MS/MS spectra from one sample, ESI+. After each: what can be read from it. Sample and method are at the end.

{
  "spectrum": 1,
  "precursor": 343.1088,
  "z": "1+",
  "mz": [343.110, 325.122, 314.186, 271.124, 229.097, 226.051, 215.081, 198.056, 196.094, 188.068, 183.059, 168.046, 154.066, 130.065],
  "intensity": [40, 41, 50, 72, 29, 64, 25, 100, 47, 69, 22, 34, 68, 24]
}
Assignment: By mass alone: 130.065 C9H8N+. Commonly read as 130.065 (indole methylene), though other structures fit. Formula: undetermined. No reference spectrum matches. tR 3.9 min.

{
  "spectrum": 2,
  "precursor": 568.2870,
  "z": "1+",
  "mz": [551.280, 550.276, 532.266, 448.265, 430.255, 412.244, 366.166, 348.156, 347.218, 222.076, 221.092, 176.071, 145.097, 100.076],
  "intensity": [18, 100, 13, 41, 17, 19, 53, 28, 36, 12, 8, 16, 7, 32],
  "annotation": ["", "C30H41NNaO7+ loss of H2O", "", "C23H39NNaO6+", "C23H37NNaO5+", "C23H35NNaO4+", "C20H25NNaO4+", "C20H23NNaO3+", "C19H32NaO4+", "C11H12NO4+", "", "C10H10NO2+", "", "C5H10NO+"]
}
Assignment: Ion formula probably C30H43NNaO8+. This ion alone may not settle the call. tR 4.0 min.

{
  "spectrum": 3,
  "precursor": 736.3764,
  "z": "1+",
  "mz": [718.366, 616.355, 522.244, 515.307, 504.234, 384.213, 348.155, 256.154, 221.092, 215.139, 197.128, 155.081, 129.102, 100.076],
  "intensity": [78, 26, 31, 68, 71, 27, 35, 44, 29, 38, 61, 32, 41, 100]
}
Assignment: Losses from the precursor: H2O to 718.366. Formula: undetermined. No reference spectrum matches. tR 4.0 min.

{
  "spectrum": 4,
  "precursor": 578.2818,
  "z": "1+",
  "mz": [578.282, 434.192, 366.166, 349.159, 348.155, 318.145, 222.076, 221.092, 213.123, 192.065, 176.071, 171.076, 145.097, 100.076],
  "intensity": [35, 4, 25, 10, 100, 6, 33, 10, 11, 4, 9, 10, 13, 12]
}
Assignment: By mass alone: 171.076 C7H11N2O3+, 145.097 C6H13N2O2+. Formula: undetermined. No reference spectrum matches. tR 4.0 min.

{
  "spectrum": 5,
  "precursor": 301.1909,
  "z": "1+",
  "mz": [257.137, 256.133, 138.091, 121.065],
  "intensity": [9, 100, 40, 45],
  "annotation": ["", "C16H18NO2+ loss of C2H7N", "C8H12NO+", "C8H9O+"]
}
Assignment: Ion C18H25N2O2+, likely [M+H]+ of C18H24N2O2; structure open. tR 4.0 min.
Possible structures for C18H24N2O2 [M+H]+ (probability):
- COc1ccc(CCc2nc(C)cc(CN(C)C)c2O)cc1 0.46
- something else 0.54

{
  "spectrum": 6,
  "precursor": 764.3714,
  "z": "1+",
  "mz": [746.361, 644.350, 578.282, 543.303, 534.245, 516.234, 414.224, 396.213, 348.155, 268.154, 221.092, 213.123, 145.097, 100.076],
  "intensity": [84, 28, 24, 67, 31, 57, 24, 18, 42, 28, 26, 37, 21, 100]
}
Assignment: Losses from the precursor: H2O to 746.361. By mass alone: 145.097 C6H13N2O2+. Formula: undetermined. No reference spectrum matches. tR 4.0 min.

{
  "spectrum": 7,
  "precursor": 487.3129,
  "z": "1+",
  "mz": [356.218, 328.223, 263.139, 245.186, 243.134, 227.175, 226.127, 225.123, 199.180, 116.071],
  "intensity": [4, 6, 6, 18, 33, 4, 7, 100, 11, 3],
  "annotation": ["", "C16H30N3O4+", "C14H19N2O3+", "C12H25N2O3+", "C11H19N2O4+", "", "", "C11H17N2O3+", "C11H23N2O+", ""]
}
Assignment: Ion C23H43N4O7+, likely [M+H]+ of C23H42N4O7; structure open. tR 4.1 min.

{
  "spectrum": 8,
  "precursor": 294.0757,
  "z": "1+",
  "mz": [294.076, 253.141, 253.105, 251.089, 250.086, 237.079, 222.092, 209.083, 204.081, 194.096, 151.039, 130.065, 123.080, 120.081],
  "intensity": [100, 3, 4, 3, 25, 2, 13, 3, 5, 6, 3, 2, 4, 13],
  "annotation": ["C17H12NO4+ (precursor)", "", "", "", "C16H12NO2+ loss of CO2", "", "C15H12NO+ loss of C2O3", "C14H11NO+•", "C15H10N+ loss of C2H2O4", "C14H12N+ loss of C3O4", "C8H7O3+", "C9H8N+", "", ""]
}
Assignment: Ion formula probably C17H12NO4+. tR 4.1 min.

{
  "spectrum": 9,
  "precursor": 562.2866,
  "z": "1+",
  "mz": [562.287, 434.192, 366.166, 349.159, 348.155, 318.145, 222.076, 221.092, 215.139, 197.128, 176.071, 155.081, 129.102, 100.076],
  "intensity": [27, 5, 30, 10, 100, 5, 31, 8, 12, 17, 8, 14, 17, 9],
  "annotation": ["C27H40N5O8+ (precursor)", "C21H28N3O7+", "C17H24N3O6+", "", "C17H22N3O5+", "C16H20N3O4+", "C11H12NO4+", "C11H13N2O3+", "C10H19N2O3+", "C10H17N2O2+", "C10H10NO2+", "C7H11N2O2+", "C6H13N2O+", "C5H10NO+"]
}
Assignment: Ion formula probably C27H40N5O8+. tR 4.1 min.

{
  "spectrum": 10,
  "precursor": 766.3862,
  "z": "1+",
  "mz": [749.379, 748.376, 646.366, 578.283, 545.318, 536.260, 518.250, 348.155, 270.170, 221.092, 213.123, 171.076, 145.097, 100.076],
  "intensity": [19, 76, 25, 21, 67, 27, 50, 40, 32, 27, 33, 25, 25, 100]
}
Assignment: Losses from the precursor: H2O to 748.376. By mass alone: 171.076 C7H11N2O3+, 145.097 C6H13N2O2+. Formula: undetermined. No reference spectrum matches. tR 4.1 min.

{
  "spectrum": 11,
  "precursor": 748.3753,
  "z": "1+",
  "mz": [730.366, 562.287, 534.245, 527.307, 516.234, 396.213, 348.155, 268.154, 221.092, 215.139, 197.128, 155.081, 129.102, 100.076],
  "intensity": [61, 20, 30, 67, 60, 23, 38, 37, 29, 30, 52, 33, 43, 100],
  "annotation": ["C36H52N5O11+ loss of H2O", "", "C26H36N3O9+", "", "C26H34N3O8+", "C19H30N3O6+", "C17H22N3O5+", "", "C11H13N2O3+", "C10H19N2O3+", "C10H17N2O2+", "C7H11N2O2+", "C6H13N2O+", "C5H10NO+"]
}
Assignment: Ion formula probably C36H54N5O12+. tR 4.1 min.

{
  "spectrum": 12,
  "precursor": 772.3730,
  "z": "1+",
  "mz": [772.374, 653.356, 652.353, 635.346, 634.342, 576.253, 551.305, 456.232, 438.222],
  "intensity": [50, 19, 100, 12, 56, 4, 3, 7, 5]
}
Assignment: Ion C36H55N5NaO12+, likely [M+Na]+ of C36H55N5O12; structure open. This ion alone may not settle the call. tR 4.2 min.

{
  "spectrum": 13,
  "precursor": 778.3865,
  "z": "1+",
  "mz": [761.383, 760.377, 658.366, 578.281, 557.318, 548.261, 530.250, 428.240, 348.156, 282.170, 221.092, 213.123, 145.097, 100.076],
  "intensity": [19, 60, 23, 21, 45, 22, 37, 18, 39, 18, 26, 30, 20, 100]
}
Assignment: Losses from the precursor: H2O to 760.377. By mass alone: 145.097 C6H13N2O2+. Formula: undetermined. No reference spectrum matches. tR 4.3 min.

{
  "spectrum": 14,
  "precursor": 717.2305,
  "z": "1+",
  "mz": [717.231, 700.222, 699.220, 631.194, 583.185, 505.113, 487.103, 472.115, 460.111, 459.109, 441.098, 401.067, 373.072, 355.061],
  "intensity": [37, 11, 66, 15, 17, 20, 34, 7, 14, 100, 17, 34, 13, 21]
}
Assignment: Losses from the precursor: H2O to 699.220. Tentative formulas, best first: C25H41N4O20+, score 0.23. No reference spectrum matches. tR 4.3 min.

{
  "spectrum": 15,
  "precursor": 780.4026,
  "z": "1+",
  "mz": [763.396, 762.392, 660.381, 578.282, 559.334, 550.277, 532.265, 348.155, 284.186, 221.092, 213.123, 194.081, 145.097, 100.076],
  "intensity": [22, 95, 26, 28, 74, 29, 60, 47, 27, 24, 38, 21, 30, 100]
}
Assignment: Losses from the precursor: H2O to 762.392. By mass alone: 145.097 C6H13N2O2+. Formula: undetermined. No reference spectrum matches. tR 4.4 min.

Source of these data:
Species: Streptomyces sp.
Acquired on: Q Exactive
Method: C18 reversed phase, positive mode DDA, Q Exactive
Material: culture extract
Medium: ISP-2 agar
Extract: methanol
Time: 14 days
Title: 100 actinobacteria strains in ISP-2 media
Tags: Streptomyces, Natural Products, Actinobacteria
